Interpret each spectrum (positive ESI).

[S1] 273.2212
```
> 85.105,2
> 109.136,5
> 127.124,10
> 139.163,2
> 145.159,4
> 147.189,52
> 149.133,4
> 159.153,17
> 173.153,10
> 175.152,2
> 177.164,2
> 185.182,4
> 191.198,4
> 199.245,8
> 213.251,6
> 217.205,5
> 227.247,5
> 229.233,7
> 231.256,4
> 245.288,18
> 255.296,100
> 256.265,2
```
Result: The ion is C19H29O+. A better scan would help confirm this. Some main peaks are unassigned, so the spectrum may be mixed. Observed at 17.9 min.

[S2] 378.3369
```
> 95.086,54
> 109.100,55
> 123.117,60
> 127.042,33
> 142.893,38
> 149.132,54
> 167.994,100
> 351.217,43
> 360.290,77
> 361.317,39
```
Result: The ion is C24H44NO2+. Observed at 18.0 min.

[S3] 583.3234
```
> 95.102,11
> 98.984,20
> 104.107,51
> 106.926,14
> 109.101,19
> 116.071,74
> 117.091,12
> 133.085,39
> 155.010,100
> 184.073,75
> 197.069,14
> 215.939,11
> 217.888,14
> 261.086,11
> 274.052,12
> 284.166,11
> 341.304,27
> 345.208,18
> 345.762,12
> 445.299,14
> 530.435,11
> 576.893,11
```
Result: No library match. Formula: undetermined. Low-mass fragments fit 116.071 C5H10NO2+, 109.101 C8H13+, 104.107 C5H14NO+. Commonly read as 104.107 (choline), though other structures fit. Observed at 17.9 min.

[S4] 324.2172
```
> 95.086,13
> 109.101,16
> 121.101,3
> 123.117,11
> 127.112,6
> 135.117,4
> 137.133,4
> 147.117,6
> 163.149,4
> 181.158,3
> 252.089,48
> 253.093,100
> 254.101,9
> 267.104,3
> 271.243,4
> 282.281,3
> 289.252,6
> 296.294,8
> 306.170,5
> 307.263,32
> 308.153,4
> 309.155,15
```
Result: Best ion formula, uncertain: C18H30NO4+. Observed at 18.3 min.

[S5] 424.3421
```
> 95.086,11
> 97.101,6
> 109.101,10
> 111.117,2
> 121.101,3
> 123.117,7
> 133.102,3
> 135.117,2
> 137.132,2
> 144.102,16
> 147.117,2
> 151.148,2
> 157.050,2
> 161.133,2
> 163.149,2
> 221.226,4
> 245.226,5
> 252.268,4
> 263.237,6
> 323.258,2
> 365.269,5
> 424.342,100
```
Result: Best ion formula, uncertain: C25H46NO4+. Observed at 18.3 min.
Fragment ions: 95.086 C7H11+; 97.101 C7H13+; 109.101 C8H13+; 111.117 C8H15+; 121.101 C9H13+; 123.117 C9H15+; 133.102 C10H13+; 135.117 C10H15+; 137.132 C10H17+; 144.102 C7H14NO2+; 147.117 C11H15+; 151.148 C11H19+; 157.050 C7H9O4+; 161.133 C12H17+; 163.149 C12H19+; 221.226 C16H29+; 245.226 C18H29+ (C7H17NO4 lost); 252.268 C17H34N+ (C8H12O4 lost); 263.237 C18H31O+ (C7H15NO3 lost); 323.258 C20H35O3+ (C5H11NO lost); 365.269 C22H37O4+ (C3H9N lost); 424.342 C25H46NO4+ (precursor)

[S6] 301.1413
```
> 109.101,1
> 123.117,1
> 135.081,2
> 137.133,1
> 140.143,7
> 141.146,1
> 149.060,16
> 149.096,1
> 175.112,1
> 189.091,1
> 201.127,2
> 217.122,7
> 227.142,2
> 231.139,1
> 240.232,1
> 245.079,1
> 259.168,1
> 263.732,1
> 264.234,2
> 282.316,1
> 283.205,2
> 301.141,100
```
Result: C16H22NaO4+; most likely C16H22O4 as [M+Na]+. No structure assigned. Observed at 18.2 min.
Possible structures for C16H22O4 [M+Na]+ (probability): Dibutyl phthalate, CCCCOC(=O)c1ccccc1C(=O)OCCCC (0.09); Dibutyl terephthalate, CCCCOC(=O)c1ccc(C(=O)OCCCC)cc1 (0.05); other (0.86)
Fragment ions: 109.101 C8H13+ (C8H9NaO4 lost); 123.117 C9H15+ (C7H7NaO4 lost); 135.081 C9H11O+ (C7H11NaO3 lost); 137.133 C10H17+ (C6H5NaO4 lost); 149.060 C9H9O2+ (C7H13NaO2 lost); 149.096 C10H13O+ (C6H9NaO3 lost); 175.112 C12H15O+ (C4H7NaO3 lost); 189.091 C12H13O2+ (C4H9NaO2 lost); 201.127 C14H17O+ (C2H5NaO3 lost); 217.122 C14H17O2+ (C2H5NaO2 lost); 231.139 C15H19O2+ (CH3NaO2 lost); 245.079 C12H14NaO4+ (C4H8 lost); 301.141 C16H22NaO4+ (precursor)

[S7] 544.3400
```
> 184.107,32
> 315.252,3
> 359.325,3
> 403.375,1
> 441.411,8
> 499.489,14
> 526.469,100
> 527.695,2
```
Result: The ion is C28H51NO7P+. A better scan would help confirm this. Some main peaks are unassigned, so the spectrum may be mixed. Observed at 18.2 min.

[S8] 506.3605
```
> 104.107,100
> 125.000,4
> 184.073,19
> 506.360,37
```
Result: Probably LPC O-18:2, C26H52NO6P, as [M+H]+. Observed at 18.3 min.
Fragment ions: 104.107 C5H14NO+; 184.073 C5H15NO4P+; 506.360 C26H53NO6P+ (precursor)

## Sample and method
Organism or sample type: Mus musculus; MERS coronavirus
Acquired on: LTQ Orbitrap Velos
Study design: Lipidomics of lungs from hDPP4 transgenic mice infected with mouse-adapted icMERS-CoV at two doses, compared with mock-infected controls, sampled on days 2, 4 and 7. The study is part of a multi-omics compendium of host responses to viral infection.
Sample metadata: time: day 7; dose: 5x10^6 pfu; treatment: icMERS-CoV MA1 infection, 5x10^6 pfu; strain: C57BL/6J-hDPP4; material: lung; method: lipidomics LC-MS/MS positive mode, LTQ Orbitrap Velos, HSS T3
Dataset: Mouse lung lipidome response to an icMERS coronavirus MM001
Accession: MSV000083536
